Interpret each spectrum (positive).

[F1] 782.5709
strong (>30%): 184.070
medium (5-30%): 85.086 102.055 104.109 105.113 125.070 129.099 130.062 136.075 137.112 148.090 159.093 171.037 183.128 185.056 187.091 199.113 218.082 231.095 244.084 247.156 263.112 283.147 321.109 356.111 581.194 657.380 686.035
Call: Peaks explained: 136.075 C8H10NO+, 102.055 C4H8NO2+. Ion formula probably C44H81NO8P+. Eluted at 369 s.

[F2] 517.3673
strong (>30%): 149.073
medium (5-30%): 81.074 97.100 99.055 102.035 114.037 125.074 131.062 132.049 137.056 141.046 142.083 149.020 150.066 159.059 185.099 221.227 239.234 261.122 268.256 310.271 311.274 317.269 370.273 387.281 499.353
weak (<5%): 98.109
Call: Assigned ions: 310.271 C19H36NO2+, 149.073 C5H13N2OS+. Ion formula probably C27H53N2O5S+. Estimated probability 0.56. Eluted at 502 s.

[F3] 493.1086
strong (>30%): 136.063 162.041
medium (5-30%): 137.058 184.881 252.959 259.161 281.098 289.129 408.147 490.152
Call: [M+H]+ of C15H21N6O11P, probably N(6)-threonylcarbamoyladenine 5'-monophosphate, CC(O)C(NC(=O)Nc1ncnc2c1ncn2C1OC(COP(=O)(O)O)C(O)C1O)C(=O)O. Estimated probability 0.74. Eluted at 157 s.
Structure candidates for C15H21N6O11P [M+H]+, most likely first: N(6)-threonylcarbamoyladenine 5'-monophosphate, CC(O)C(NC(=O)Nc1ncnc2c1ncn2C1OC(COP(=O)(O)O)C(O)C1O)C(=O)O, p=0.74; something else, p=0.26

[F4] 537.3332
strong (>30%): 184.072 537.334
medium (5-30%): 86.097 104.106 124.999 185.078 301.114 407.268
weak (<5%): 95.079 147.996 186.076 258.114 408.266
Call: Low-mass fragments fit 104.106 C5H14NO+, 86.097 C5H12N+. Formula: undetermined. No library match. Eluted at 466 s.

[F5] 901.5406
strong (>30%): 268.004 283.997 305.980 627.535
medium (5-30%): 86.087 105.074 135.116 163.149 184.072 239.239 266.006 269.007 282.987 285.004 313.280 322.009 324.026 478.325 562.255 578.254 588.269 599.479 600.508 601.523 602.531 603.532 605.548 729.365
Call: Low-mass fragments fit 135.116 C10H15+. Formula: undetermined. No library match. Eluted at 590 s.

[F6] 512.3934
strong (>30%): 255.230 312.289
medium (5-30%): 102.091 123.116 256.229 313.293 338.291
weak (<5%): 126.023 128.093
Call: Fragment formulas: 312.289 C19H38NO2+, 255.230 C16H31O2+. Likely formula C29H53NO6 ([M+H]+, ion C29H54NO6+). Estimated probability 0.75. Eluted at 448 s.
Structure candidates for C29H53NO6 [M+H]+, most likely first: CCCCCCCCCCCCCC(=O)OCCN1C(C)(C)CC(OC(=O)CCC(=O)O)CC1(C)C (in silico), p=0.17; something else, p=0.83

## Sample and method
Organism or sample type: Mus musculus
Instrument: maXis
Material: esophagus
Extract: methanol-water (7:3)
Treatment: gavage of Tyrosocholic acid
Background: antibiotic treated (ampicillin, vancomycin, neomycin, metronidazole)
Method: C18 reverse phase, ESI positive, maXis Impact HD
Health: healthy
Study: Antibiotic Mice All Tissue
Tags: Antibiotics, Bile Acids, Mice tissue
